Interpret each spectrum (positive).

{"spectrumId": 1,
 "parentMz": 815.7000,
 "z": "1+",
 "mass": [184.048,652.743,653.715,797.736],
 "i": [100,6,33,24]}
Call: Tentatively the lipid SM 42:1;O2 (C47H95N2O6P, [M+H]+). This scan alone may not settle the call. tR 59.0 min.

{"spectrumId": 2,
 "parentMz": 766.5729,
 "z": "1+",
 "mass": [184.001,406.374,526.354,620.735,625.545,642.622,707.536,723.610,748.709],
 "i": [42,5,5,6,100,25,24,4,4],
 "annotation": ["","","","","","","C42H76O6P+ loss of C2H5NO","",""]}
Call: Best ion formula, uncertain: C44H81NO7P+. tR 58.0 min.

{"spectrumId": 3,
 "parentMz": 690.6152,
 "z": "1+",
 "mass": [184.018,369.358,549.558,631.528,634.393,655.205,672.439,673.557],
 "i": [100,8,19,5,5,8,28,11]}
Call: Best ion formula, uncertain: C47H80NO2+. Some main peaks are unassigned, so the spectrum may be mixed. tR 69.9 min.

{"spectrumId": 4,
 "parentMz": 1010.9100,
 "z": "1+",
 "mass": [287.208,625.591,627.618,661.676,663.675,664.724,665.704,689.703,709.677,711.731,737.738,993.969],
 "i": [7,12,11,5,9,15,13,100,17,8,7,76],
 "annotation": ["","C43H77O2+","","","C48H87+","","","","","","",""]}
Call: Best ion formula, uncertain: C65H120NO6+. This scan alone may not settle the call. tR 72.4 min.

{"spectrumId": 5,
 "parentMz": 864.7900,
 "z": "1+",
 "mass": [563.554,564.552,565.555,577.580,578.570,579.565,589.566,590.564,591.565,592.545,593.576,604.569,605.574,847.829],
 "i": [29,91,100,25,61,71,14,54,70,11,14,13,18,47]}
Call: Best ion formula, uncertain: C54H104NO6+. What was isolated is the M+2 isotope of that ion. tR 68.2 min.

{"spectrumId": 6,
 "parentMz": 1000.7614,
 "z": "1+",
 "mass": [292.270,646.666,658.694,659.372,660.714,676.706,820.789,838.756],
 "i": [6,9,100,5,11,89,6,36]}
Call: The ion is C56H106NO13+. Likely class: Sphingolipids. This scan alone may not settle the call. tR 59.0 min.

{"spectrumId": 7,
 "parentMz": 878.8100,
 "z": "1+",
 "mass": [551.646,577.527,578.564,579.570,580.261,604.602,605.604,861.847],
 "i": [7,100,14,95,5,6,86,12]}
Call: The ion is C55H108NO6+. This scan alone may not settle the call. tR 74.0 min.

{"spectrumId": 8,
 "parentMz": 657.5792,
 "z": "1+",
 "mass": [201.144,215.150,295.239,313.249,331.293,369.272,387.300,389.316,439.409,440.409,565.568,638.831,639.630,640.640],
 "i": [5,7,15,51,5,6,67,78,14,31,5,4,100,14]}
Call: The ion is C43H77O4+. This scan alone may not settle the call. Some main peaks are unassigned, so the spectrum may be mixed. tR 57.4 min.

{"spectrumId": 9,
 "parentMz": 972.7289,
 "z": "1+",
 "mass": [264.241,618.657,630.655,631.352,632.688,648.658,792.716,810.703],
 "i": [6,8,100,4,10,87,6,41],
 "annotation": ["","","C43H84NO+","","","","","C53H94O5+•"]}
Call: Ion C54H102NO13+, likely [M+H]+ of C54H101NO13; structure open. Likely class: Sphingolipids. This scan alone may not settle the call. tR 55.4 min.

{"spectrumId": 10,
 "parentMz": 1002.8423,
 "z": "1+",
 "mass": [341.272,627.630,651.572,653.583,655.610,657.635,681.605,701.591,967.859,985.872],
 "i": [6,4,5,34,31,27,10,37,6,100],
 "annotation": ["","","","C44H77O3+","","C41H85O5+","C45H79NO3+•","C44H79NO5+•","",""]}
Call: Best ion formula, uncertain: C65H112NO6+. Likely class: Glycerolipids. tR 68.3 min.

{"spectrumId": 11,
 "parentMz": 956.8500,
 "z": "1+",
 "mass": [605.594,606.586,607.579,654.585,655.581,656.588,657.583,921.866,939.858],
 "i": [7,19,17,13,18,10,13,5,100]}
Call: Best ion formula, uncertain: C61H112NO6+. What was isolated is the M+2 isotope of that ion. tR 69.7 min.

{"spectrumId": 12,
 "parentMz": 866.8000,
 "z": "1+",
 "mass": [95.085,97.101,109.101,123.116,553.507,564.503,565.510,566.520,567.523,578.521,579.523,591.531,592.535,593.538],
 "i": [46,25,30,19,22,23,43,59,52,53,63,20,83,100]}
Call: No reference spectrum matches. No confident formula. By mass alone: 123.116 C9H15+, 109.101 C8H13+, 97.101 C7H13+, 95.085 C7H11+. tR 69.8 min.

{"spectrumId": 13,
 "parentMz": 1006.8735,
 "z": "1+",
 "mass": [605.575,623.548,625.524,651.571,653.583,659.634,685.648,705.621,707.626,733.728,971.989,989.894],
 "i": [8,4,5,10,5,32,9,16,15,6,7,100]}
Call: Best ion formula, uncertain: C65H116NO6+. Some main peaks are unassigned, so the spectrum may be mixed. tR 70.1 min.

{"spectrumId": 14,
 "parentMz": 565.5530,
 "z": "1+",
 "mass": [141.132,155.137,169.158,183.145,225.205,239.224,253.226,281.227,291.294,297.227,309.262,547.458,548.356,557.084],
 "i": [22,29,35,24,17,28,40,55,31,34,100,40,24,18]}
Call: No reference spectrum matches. No confident formula. By mass alone: 169.158 C11H21O+. tR 71.9 min.

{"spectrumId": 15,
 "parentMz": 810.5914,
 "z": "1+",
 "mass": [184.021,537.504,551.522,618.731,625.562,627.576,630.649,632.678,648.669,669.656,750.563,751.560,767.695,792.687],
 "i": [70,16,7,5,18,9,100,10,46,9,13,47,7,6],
 "annotation": ["C5H7NNaO5+","","","","C37H79NaO3P+","","C41H85NNaO+","","","","","","",""]}
Call: Tentatively the lipid PC 36:1 (C44H86NO8P, [M+Na]+). This ion alone may not settle the call. tR 60.6 min.

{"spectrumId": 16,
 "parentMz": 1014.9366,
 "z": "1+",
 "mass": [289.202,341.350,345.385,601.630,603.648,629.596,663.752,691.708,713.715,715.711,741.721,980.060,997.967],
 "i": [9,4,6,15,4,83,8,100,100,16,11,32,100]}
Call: Best ion formula, uncertain: C65H124NO6+. tR 74.4 min.

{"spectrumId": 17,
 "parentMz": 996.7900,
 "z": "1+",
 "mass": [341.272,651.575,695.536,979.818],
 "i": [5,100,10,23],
 "annotation": ["","","C48H71O3+",""]}
Call: Best ion formula, uncertain: C65H106NO6+. tR 66.4 min.

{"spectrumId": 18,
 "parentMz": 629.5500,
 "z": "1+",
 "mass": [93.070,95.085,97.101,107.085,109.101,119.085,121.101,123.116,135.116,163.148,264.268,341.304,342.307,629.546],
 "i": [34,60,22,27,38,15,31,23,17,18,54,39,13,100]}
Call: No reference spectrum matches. No confident formula. By mass alone: 163.148 C12H19+, 135.116 C10H15+, 123.116 C9H15+, 121.101 C9H13+, 119.085 C9H11+, 109.101 C8H13+, 107.085 C8H11+, 97.101 C7H13+, 95.085 C7H11+, 93.070 C7H9+. tR 56.5 min.

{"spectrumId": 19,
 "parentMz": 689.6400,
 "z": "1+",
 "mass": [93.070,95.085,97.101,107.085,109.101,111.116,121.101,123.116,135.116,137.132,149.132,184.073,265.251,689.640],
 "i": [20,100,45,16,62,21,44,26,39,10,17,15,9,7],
 "annotation": ["C7H9+","C7H11+","C7H13+","C8H11+","C8H13+","C8H15+","C9H13+","C9H15+","C10H15+","C10H17+","C11H17+","C9H12O4+•","C18H33O+","precursor"]}
Call: Best ion formula, uncertain: C45H85O4+. tR 61.0 min.

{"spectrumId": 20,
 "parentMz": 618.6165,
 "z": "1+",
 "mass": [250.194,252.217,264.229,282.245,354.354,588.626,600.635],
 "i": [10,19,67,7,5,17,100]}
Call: The ion is C41H80NO2+. This scan alone may not settle the call. Some main peaks are unassigned, so the spectrum may be mixed. tR 59.6 min.

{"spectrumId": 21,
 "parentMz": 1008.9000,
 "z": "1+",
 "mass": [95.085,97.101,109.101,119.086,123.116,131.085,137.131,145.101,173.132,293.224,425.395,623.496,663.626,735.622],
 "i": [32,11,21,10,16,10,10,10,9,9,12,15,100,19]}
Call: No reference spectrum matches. No confident formula. By mass alone: 173.132 C13H17+, 145.101 C11H13+, 131.085 C10H11+, 123.116 C9H15+, 119.086 C9H11+, 109.101 C8H13+, 97.101 C7H13+, 95.085 C7H11+. tR 72.4 min.

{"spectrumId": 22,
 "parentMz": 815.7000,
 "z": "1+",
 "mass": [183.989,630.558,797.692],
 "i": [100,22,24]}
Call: Best ion formula, uncertain: C47H96N2O6P+. This scan alone may not settle the call. tR 63.7 min.

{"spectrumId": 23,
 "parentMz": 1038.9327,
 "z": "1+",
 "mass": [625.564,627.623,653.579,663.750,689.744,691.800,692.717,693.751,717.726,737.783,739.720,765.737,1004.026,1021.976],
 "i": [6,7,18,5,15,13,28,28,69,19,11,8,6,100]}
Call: Best ion formula, uncertain: C67H122NO6+. What was isolated is the M+2 isotope of that ion. tR 73.4 min.

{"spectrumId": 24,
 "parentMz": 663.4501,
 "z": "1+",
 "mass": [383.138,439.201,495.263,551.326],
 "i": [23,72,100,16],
 "annotation": ["C22H24O4P+","C26H32O4P+","C30H40O4P+","C34H48O4P+"]}
Call: [M+H]+ of C42H63O4P; probably Tris(2,4-di-tert-butylphenyl)phosphate, CC(C)(C)c1ccc(OP(=O)(Oc2ccc(C(C)(C)C)cc2C(C)(C)C)Oc2ccc(C(C)(C)C)cc2C(C)(C)C)c(C(C)(C)C)c1 or a near isomer. Likely class: Organic phosphoric acids and derivatives. tR 70.4 min.
Possible structures for C42H63O4P [M+H]+ (probability): Tris(2,4-di-tert-butylphenyl)phosphate, CC(C)(C)c1ccc(OP(=O)(Oc2ccc(C(C)(C)C)cc2C(C)(C)C)Oc2ccc(C(C)(C)C)cc2C(C)(C)C)c(C(C)(C)C)c1 0.43; tris(3,5-ditert-butylphenyl) phosphate, CC(C)(C)c1cc(OP(=O)(Oc2cc(C(C)(C)C)cc(C(C)(C)C)c2)Oc2cc(C(C)(C)C)cc(C(C)(C)C)c2)cc(C(C)(C)C)c1 0.03; none of these 0.54

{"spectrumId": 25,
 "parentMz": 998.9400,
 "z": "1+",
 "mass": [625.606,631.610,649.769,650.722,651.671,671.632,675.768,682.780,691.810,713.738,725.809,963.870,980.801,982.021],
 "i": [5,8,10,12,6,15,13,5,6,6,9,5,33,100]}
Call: Best ion formula, uncertain: C65H124NO5+. This ion alone may not settle the call. Some main peaks are unassigned, so the spectrum may be mixed. tR 74.5 min.

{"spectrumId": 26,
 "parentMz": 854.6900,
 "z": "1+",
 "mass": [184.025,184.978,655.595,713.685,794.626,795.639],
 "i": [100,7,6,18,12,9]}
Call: Best ion formula, uncertain: C50H95NO7P+. What was isolated is the M+2 isotope of that ion. tR 57.3 min.

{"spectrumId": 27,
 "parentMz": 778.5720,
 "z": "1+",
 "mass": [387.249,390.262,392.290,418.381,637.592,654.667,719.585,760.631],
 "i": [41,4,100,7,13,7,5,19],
 "annotation": ["C17H40O7P+","C23H36NO4+","C20H43NO4P+","","C44H77O2+","","",""]}
Call: Best ion formula, uncertain: C45H81NO7P+. Likely class: Glycerophospholipids. tR 67.0 min.

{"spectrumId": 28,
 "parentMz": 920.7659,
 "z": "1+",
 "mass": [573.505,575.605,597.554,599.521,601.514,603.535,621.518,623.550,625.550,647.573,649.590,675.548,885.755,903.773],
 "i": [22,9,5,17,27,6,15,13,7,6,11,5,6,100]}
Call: Best ion formula, uncertain: C59H102NO6+. tR 64.9 min.

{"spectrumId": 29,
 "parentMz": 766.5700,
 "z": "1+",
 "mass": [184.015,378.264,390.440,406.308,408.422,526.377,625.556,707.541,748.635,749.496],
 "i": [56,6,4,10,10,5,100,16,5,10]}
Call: Best ion formula, uncertain: C44H81NO7P+. tR 56.5 min.

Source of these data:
Sample origin: Homo sapiens
Acquired on: LTQ Orbitrap Velos
Preparation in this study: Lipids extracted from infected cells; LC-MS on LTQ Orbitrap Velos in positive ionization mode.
Sample metadata: method: lipidomics, positive ionization, LTQ Orbitrap Velos; time: 24 h post-infection; material: cells; dose: MOI 5; treatment: mock infection; strain: 2B4
Data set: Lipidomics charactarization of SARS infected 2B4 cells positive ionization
Keywords: proteomics
